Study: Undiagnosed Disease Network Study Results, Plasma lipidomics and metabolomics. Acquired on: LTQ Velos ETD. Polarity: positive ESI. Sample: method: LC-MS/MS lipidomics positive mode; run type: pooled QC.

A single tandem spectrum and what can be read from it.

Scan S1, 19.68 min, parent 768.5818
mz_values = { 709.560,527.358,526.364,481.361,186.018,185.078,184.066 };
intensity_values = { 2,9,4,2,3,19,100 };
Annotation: Best ion formula, uncertain: C44H81NO7P+. The selected precursor is its M+2 isotope peak.
